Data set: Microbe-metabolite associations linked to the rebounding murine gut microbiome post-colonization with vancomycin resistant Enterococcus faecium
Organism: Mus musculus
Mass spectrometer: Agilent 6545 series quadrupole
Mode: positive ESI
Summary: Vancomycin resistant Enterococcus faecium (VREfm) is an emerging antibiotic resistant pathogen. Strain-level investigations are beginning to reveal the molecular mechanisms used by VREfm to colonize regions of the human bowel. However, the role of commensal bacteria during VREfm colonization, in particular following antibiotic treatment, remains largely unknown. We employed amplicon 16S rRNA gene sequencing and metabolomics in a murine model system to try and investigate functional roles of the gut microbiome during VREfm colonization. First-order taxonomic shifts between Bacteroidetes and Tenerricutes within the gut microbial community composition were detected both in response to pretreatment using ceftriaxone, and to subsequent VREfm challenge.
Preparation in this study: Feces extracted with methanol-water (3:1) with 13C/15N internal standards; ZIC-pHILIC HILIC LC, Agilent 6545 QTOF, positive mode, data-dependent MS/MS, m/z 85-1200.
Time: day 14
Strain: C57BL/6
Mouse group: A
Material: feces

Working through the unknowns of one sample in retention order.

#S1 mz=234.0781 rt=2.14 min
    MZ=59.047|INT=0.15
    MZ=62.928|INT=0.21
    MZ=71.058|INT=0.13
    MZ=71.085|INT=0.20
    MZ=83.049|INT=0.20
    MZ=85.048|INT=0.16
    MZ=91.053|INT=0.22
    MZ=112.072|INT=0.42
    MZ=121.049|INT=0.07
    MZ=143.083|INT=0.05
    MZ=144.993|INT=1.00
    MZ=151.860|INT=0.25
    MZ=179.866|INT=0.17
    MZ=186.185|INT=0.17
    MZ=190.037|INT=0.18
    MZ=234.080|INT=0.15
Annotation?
Ion formula C7H17NNaO4S+; adduct and structure open. This scan alone may not settle the call.

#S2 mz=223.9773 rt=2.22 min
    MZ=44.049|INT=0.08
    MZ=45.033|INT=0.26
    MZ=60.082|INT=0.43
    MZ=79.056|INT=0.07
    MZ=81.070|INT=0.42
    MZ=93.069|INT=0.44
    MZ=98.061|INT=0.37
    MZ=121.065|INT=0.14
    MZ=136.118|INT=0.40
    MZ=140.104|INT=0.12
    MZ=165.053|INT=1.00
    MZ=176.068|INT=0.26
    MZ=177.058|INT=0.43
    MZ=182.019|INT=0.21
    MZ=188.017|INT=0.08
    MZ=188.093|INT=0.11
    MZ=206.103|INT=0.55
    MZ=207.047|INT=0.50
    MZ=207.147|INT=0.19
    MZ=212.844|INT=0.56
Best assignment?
No confident match or formula.

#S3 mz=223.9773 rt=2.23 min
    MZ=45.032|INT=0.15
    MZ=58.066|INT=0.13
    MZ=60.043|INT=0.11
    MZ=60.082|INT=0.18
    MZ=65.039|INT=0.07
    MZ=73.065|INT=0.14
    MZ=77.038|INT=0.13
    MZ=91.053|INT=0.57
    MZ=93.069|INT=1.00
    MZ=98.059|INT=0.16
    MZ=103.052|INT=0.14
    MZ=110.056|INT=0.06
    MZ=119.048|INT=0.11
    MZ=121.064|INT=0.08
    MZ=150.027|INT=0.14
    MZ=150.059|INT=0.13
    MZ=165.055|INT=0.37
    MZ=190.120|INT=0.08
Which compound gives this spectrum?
Unknown.

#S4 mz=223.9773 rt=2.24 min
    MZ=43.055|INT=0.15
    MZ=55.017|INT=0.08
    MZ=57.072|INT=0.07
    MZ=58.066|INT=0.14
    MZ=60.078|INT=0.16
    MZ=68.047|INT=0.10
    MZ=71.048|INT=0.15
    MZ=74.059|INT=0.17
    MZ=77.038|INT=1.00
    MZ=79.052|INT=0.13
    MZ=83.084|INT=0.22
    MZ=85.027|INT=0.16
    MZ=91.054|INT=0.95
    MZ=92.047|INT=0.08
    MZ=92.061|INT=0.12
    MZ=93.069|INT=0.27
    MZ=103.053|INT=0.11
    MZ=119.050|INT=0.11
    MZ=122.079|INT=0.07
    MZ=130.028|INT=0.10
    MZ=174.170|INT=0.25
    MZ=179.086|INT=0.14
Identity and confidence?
No confident match or formula.

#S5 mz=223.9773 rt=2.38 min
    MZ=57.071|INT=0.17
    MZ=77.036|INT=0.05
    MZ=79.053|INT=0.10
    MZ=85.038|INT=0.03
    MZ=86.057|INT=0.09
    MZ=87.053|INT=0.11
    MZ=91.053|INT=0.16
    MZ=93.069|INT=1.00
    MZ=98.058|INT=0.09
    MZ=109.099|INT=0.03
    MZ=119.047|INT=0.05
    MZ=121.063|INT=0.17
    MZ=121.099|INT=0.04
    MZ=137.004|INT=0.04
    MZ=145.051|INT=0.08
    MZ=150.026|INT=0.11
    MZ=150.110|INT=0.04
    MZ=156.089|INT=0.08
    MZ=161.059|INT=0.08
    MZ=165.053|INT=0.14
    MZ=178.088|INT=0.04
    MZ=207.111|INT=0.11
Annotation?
No confident match or formula.

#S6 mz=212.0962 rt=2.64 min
    MZ=41.038|INT=0.48 C3H5+ (C4H13NO4S lost)
    MZ=42.032|INT=0.01
    MZ=43.042|INT=0.01
    MZ=43.054|INT=0.02
    MZ=44.049|INT=0.16 C2H6N+ (C5H12O4S lost)
    MZ=45.033|INT=0.23 C2H5O+ (C5H13NO3S lost)
    MZ=46.065|INT=0.10 C2H8N+ (C5H10O4S lost)
    MZ=56.049|INT=0.02
    MZ=57.057|INT=0.03
    MZ=58.065|INT=1.00 C3H8N+ dimethyliminium
    MZ=59.049|INT=0.06 C3H7O+ (C4H11NO3S lost)
    MZ=59.070|INT=0.01
    MZ=64.969|INT=0.01
    MZ=68.049|INT=0.01
    MZ=70.065|INT=0.03
    MZ=72.081|INT=0.21 C4H10N+ (C3H8O4S lost)
    MZ=84.081|INT=0.01
    MZ=86.096|INT=0.03
    MZ=88.075|INT=0.12 C4H10NO+ (C3H8O3S lost)
    MZ=90.091|INT=0.02
    MZ=123.011|INT=0.05 C3H7O3S+ (C4H11NO lost)
    MZ=168.071|INT=0.01
Best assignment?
[M]+ of C7H18NO4S, probably C[N+](C)(CCO)CCCS(=O)(=O)[O-].
Ranked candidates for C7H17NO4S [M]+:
- C[N+](C)(CCO)CCCS(=O)(=O)[O-], p=81%
- something else, p=19%

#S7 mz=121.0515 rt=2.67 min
    MZ=43.029|INT=0.01
    MZ=52.018|INT=0.04 C3H2N+ (C2H3N3 lost)
    MZ=67.029|INT=0.11 C3H3N2+ (C2H2N2 lost)
    MZ=77.039|INT=0.01
    MZ=94.040|INT=0.47 C4H4N3+ (HCN lost)
    MZ=103.054|INT=0.01
    MZ=121.051|INT=1.00 C5H5N4+ precursor
Best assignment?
[M+H]+ of C5H4N4, probably Purine, c1ncc2nc[nH]c2n1.
Ranked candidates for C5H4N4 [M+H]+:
- Purine, c1ncc2nc[nH]c2n1, p=86%
- something else, p=14%

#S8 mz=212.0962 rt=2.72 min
    MZ=41.038|INT=0.12 C3H5+ (C4H13NO4S lost)
    MZ=45.033|INT=0.04 C2H5O+ (C5H13NO3S lost)
    MZ=46.065|INT=0.05 C2H8N+ (C5H10O4S lost)
    MZ=57.031|INT=0.01
    MZ=57.057|INT=0.01
    MZ=58.065|INT=0.11 C3H8N+ (C4H10O4S lost)
    MZ=59.049|INT=0.11 C3H7O+ (C4H11NO3S lost)
    MZ=72.081|INT=0.27 C4H10N+ (C3H8O4S lost)
    MZ=86.096|INT=0.01
    MZ=88.075|INT=0.06 C4H10NO+ (C3H8O3S lost)
    MZ=89.059|INT=0.02 C4H9O2+ (C3H9NO2S lost)
    MZ=90.091|INT=0.40 C4H12NO+ (C3H6O3S lost)
    MZ=90.127|INT=0.01
    MZ=123.011|INT=0.38 C3H7O3S+ (C4H11NO lost)
    MZ=130.123|INT=0.02 C7H16NO+ (H2O3S lost)
    MZ=133.086|INT=0.01
    MZ=158.003|INT=0.01
    MZ=166.052|INT=0.02 C5H12NO3S+ (C2H6O lost)
    MZ=168.069|INT=0.14 C5H14NO3S+ (C2H4O lost)
    MZ=212.095|INT=1.00 C7H18NO4S+ precursor
What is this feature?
Ion formula C7H18NO4S+; adduct and structure open.
Ranked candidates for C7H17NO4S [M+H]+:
- C[N+](C)(CCO)CCCS(=O)(=O)[O-], p=30%
- something else, p=70%

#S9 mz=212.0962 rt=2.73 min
    MZ=41.038|INT=0.45 C3H5+ (C4H13NO4S lost)
    MZ=42.034|INT=0.04 C2H4N+ (C5H14O4S lost)
    MZ=44.050|INT=0.13 C2H6N+ (C5H12O4S lost)
    MZ=45.033|INT=0.21 C2H5O+ (C5H13NO3S lost)
    MZ=46.065|INT=0.09 C2H8N+ (C5H10O4S lost)
    MZ=56.050|INT=0.01
    MZ=57.057|INT=0.03
    MZ=58.065|INT=1.00 C3H8N+ dimethyliminium
    MZ=59.049|INT=0.06 C3H7O+ (C4H11NO3S lost)
    MZ=59.073|INT=0.02
    MZ=70.065|INT=0.02
    MZ=71.074|INT=0.01
    MZ=72.081|INT=0.21 C4H10N+ (C3H8O4S lost)
    MZ=86.096|INT=0.02
    MZ=88.075|INT=0.11 C4H10NO+ (C3H8O3S lost)
    MZ=90.092|INT=0.01
    MZ=123.011|INT=0.05 C3H7O3S+ (C4H11NO lost)
Annotation?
[M]+ of C7H18NO4S, probably C[N+](C)(CCO)CCCS(=O)(=O)[O-]. Class: Organic sulfonic acids and derivatives.
Ranked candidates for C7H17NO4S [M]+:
- C[N+](C)(CCO)CCCS(=O)(=O)[O-], p=81%
- something else, p=19%

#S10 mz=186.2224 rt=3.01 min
    MZ=41.038|INT=1.00 C3H5+ (C9H23N lost)
    MZ=43.017|INT=0.06
    MZ=55.054|INT=0.26 C4H7+ (C8H21N lost)
    MZ=57.057|INT=0.17
    MZ=57.069|INT=0.19 C4H9+ (C8H19N lost)
    MZ=58.063|INT=0.07
    MZ=74.095|INT=0.04 C4H12N+ (C8H16 lost)
    MZ=79.053|INT=0.15
    MZ=80.050|INT=0.02
    MZ=81.055|INT=0.05
    MZ=86.096|INT=0.03
    MZ=96.083|INT=0.12
    MZ=110.084|INT=0.08
    MZ=125.106|INT=0.10
    MZ=142.071|INT=0.08
Best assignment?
Ion formula C12H28N+; adduct and structure open. Class: Organonitrogen compounds. This scan alone may not settle the call.

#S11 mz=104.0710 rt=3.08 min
    MZ=44.048|INT=0.06
    MZ=57.033|INT=0.27 C3H5O+ (CH5NO lost)
    MZ=58.065|INT=0.14 C3H8N+ (CH2O2 lost)
    MZ=60.081|INT=0.29 C3H10N+ (CO2 lost)
    MZ=86.060|INT=1.00 C4H8NO+ (H2O lost)
    MZ=87.032|INT=0.05
    MZ=104.070|INT=0.22 C4H10NO2+ precursor
Which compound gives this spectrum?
[M+H]+ of C4H9NO2; a weak lead is 3-aminoisobutanoic acid, CC(CN)C(=O)O or something close to it.
Ranked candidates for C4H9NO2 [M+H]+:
- 3-aminoisobutanoic acid, CC(CN)C(=O)O, p=39%
- something else, p=61%

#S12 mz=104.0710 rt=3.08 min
    MZ=41.039|INT=0.24 C3H5+ (CH5NO2 lost)
    MZ=44.996|INT=0.09 CHO2+ (C3H9N lost)
    MZ=45.034|INT=0.33 C2H5O+ (C2H5NO lost)
    MZ=57.034|INT=1.00 C3H5O+ (CH5NO lost)
    MZ=58.064|INT=0.59 C3H8N+ (CH2O2 lost)
    MZ=77.039|INT=0.16
    MZ=86.060|INT=0.09 C4H8NO+ (H2O lost)
Which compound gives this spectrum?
Likely 3-aminoisobutanoic acid, CC(CN)C(=O)O or a close isomer (C4H9NO2, [M+H]+). Class: Carboxylic acids and derivatives.
Ranked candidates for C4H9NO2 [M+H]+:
- 3-aminoisobutanoic acid, CC(CN)C(=O)O, p=45%
- something else, p=55%

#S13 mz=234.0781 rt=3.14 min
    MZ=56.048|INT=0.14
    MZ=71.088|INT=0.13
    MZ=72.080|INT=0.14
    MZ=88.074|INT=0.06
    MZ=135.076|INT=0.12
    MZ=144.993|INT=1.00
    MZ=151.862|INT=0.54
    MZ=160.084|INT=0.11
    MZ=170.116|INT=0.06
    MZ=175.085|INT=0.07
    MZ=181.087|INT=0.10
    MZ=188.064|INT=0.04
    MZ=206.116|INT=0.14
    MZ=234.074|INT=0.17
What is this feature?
Ion formula C7H17NNaO4S+; adduct and structure open. This scan alone may not settle the call.

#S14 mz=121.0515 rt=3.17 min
    MZ=43.028|INT=0.02
    MZ=52.018|INT=0.03 C3H2N+ (C2H3N3 lost)
    MZ=67.029|INT=0.13 C3H3N2+ (C2H2N2 lost)
    MZ=77.039|INT=0.01
    MZ=94.040|INT=0.49 C4H4N3+ (HCN lost)
    MZ=103.054|INT=0.01
    MZ=121.051|INT=1.00 C5H5N4+ precursor
What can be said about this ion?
[M+H]+ of C5H4N4, probably Purine, c1ncc2nc[nH]c2n1.
Ranked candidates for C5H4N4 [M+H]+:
- Purine, c1ncc2nc[nH]c2n1, p=86%
- something else, p=14%

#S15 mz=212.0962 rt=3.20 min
    MZ=41.038|INT=0.49 C3H5+ (C4H13NO4S lost)
    MZ=44.049|INT=0.13 C2H6N+ (C5H12O4S lost)
    MZ=45.033|INT=0.23 C2H5O+ (C5H13NO3S lost)
    MZ=45.056|INT=0.01
    MZ=46.065|INT=0.08 C2H8N+ (C5H10O4S lost)
    MZ=56.049|INT=0.03
    MZ=57.058|INT=0.03
    MZ=58.065|INT=1.00 C3H8N+ dimethyliminium
    MZ=59.048|INT=0.07 C3H7O+ (C4H11NO3S lost)
    MZ=59.072|INT=0.02
    MZ=70.065|INT=0.07 C4H8N+ (C3H10O4S lost)
    MZ=72.080|INT=0.22 C4H10N+ (C3H8O4S lost)
    MZ=86.059|INT=0.01
    MZ=86.097|INT=0.02
    MZ=88.076|INT=0.07 C4H10NO+ (C3H8O3S lost)
    MZ=123.010|INT=0.07 C3H7O3S+ (C4H11NO lost)
    MZ=168.070|INT=0.01
Which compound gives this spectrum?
[M]+ of C7H18NO4S, probably C[N+](C)(CCO)CCCS(=O)(=O)[O-]. Class: Organic sulfonic acids and derivatives.
Ranked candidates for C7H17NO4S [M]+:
- C[N+](C)(CCO)CCCS(=O)(=O)[O-], p=81%
- something else, p=19%
